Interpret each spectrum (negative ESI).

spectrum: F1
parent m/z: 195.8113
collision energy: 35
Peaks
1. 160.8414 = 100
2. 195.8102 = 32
Reads as inorganic or metal-containing ion. Retention 1.0 min.

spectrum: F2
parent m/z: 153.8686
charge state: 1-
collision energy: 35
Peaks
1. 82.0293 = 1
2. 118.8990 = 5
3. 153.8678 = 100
Reads as inorganic or metal-containing ion. A better scan would help confirm this. Retention 1.0 min.

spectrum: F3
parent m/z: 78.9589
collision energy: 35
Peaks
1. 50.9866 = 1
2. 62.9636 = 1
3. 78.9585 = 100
The ion is O3P-. May be an in-source fragment. Retention 1.0 min.

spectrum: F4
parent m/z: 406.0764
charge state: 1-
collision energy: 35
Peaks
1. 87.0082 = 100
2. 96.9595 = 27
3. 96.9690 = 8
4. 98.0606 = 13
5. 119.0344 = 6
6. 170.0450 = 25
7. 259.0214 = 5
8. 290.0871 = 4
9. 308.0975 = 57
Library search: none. Ranked ion formulas (unconfirmed): C11H21NO13P- 0.71. The first would be C11H22NO13P as [M-H]-. Under C11H21NO13P-: fragments: 308.0975 C11H18NO9-, 259.0214 C6H12O9P-, 170.0450 C7H8NO4-, 119.0344 C4H7O4-, 98.0606 C5H8NO-, 96.9690 H2O4P-, 87.0082 C3H3O3-. Neutral losses: H3PO4 to 308.0975. Retention 1.0 min.

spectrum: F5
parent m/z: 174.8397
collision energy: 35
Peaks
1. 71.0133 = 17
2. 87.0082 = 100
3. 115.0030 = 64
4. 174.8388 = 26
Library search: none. No confident formula. The spectrum may be mixed. Retention 1.0 min.

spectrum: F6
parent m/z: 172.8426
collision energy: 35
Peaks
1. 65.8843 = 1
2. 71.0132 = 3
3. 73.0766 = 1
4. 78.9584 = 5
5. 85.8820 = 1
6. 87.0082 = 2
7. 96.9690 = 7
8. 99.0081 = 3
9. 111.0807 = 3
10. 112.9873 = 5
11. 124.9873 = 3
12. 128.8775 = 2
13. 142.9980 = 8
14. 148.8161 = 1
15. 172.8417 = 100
Reads as inorganic or metal-containing ion. A better scan would help confirm this. Retention 1.0 min.

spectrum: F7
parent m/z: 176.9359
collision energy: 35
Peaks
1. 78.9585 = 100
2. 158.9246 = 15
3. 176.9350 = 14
Reads as inorganic or metal-containing ion. Retention 1.1 min.

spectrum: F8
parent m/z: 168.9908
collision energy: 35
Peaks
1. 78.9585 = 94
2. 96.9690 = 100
[M-H]- of C3H7O6P; best candidate, uncertain: Glyceraldehyde 3-phosphate, O=CC(O)COP(=O)(O)O. Retention 1.1 min.
Possible structures for C3H7O6P [M-H]- (probability): Glyceraldehyde 3-phosphate, O=CC(O)COP(=O)(O)O: 0.61 | something else: 0.39
Fragment ions: 78.9585 O3P- (C3H6O3 lost) | 96.9690 H2O4P- (C3H4O2 lost)

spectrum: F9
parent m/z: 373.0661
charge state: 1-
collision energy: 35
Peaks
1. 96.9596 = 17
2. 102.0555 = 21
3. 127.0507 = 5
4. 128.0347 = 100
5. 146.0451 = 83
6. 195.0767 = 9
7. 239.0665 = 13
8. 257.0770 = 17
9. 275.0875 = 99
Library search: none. No confident formula. Neutral losses: H3PO4 to 275.0875. Retention 1.1 min.

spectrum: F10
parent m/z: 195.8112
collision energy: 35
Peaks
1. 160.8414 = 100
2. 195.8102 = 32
Reads as inorganic or metal-containing ion. Retention 1.1 min.

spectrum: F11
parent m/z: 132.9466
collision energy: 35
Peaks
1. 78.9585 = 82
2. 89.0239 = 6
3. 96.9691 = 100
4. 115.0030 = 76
Reads as inorganic or metal-containing ion. The spectrum may be mixed. Retention 1.1 min.

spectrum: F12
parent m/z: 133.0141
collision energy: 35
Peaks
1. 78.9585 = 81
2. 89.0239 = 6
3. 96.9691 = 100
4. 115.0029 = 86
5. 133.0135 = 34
The ion is C4H5O5-. Much of the strong signal is not assigned to this ion. Retention 1.1 min.

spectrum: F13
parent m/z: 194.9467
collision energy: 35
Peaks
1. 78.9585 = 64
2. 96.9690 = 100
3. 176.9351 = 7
Reads as inorganic or metal-containing ion. Retention 1.1 min.

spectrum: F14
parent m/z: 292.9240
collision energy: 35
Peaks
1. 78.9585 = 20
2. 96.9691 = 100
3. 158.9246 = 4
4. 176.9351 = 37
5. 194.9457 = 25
Reads as inorganic or metal-containing ion. Retention 1.1 min.

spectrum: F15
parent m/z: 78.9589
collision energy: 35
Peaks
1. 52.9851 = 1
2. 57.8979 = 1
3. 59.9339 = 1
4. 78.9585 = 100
The ion is O3P-. May be an in-source fragment. Retention 1.1 min.

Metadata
Sample origin: Homo sapiens
Acquired on: Thermo Fusion Tribrid Orbitrap
Run details: material: colon biopsy; clinical group: ulcerative colitis; treatment: after FMT-AID; chromatography: Reversed phase; ACQUITY UPLC CSH C18 (100 x 1 mm, 1.7 um); factor: Post-FMT; sample source: Biopsy
Dataset: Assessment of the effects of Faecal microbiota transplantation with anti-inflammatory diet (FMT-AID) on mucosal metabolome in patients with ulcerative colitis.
